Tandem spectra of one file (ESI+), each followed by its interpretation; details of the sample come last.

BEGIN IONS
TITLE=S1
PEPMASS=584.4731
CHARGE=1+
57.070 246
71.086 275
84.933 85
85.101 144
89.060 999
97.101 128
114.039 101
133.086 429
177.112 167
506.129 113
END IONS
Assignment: [M+NH4]+ of C30H62O9; a weak lead is CCCCCCCCCCCCCCOCCOCCOCCOCCOCCOCCOCCOCCO or something close to it. Class: Organooxygen compounds. Confidence 0.59. Elutes at 7.5 min.
Chance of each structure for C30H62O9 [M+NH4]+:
- CCCCCCCCCCCCCCOCCOCCOCCOCCOCCOCCOCCOCCO, p=0.59
- not listed, p=0.41
Peaks:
- m/z 57.070 C4H9+
- m/z 71.086 C5H11+
- m/z 85.101 C6H13+
- m/z 89.060 C4H9O2+
- m/z 97.101 C7H13+
- m/z 133.086 C6H13O3+
- m/z 177.112 C8H17O4+

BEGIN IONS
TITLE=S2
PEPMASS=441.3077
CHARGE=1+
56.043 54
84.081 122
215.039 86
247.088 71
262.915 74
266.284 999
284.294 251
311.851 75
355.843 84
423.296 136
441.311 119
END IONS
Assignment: Neutral losses: H2O to 423.296. By mass alone: 84.081 C5H10N+. Formula candidates: C20H46N2O6P+ (score 0.40, explains 58%); C22H41N4O5+ (score 0.40, explains 58%). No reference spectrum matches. Elutes at 7.5 min.

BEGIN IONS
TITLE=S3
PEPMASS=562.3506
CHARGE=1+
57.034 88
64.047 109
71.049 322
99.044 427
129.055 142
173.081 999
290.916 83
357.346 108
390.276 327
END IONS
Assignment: By mass alone: 173.081 C8H13O4+, 129.055 C6H9O3+, 99.044 C5H7O2+, 71.049 C4H7O+, 57.034 C3H5O+. No formula scored well. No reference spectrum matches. Elutes at 7.6 min.

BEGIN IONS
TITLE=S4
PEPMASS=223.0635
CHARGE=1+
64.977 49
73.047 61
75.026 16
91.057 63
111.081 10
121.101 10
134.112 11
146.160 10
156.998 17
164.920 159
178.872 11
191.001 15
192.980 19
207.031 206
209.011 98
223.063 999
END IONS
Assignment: Reads as siloxane background ion. Confidence 0.95. Elutes at 7.6 min.

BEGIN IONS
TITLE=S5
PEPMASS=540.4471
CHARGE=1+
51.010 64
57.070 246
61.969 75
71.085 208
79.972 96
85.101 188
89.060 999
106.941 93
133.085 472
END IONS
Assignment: [M+NH4]+ of C28H58O8; a weak lead is CCCCCCCCCCCCCCOCCOCCOCCOCCOCCOCCOCCO or something close to it. Confidence 0.60. Elutes at 7.6 min.
Chance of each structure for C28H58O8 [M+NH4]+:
- CCCCCCCCCCCCCCOCCOCCOCCOCCOCCOCCOCCO, p=0.60
- not listed, p=0.40
Peaks:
- m/z 57.070 C4H9+
- m/z 71.085 C5H11+
- m/z 85.101 C6H13+

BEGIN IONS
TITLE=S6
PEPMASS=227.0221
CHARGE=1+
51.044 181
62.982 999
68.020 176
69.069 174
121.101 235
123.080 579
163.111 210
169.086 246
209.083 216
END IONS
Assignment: By mass alone: 69.069 C5H9+. No formula scored well. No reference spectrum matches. The spectrum may be mixed. Elutes at 7.7 min.

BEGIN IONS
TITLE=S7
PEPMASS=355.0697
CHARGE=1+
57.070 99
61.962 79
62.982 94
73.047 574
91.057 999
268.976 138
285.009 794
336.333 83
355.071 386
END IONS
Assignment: Reads as siloxane background ion. Confidence 0.95. Elutes at 7.7 min.

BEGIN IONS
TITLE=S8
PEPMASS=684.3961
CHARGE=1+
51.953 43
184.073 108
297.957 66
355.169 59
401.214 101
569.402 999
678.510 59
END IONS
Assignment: Formula candidates: C30H65NNaO10P2+ (score 0.25, explains 83%). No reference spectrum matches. Elutes at 7.7 min.

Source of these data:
Species: Homo sapiens
Instrument: Thermo Q Exactive Orbitrap
Time: 24 hours
Genotype: wild type
Material: lung cancer cells
Method: reversed phase C18, positive mode
Strain: A549
Sample: chromatography: Reversed phase; Phenomenex Kinetex C18 (150 x 2.1mm,2.6um)
Title: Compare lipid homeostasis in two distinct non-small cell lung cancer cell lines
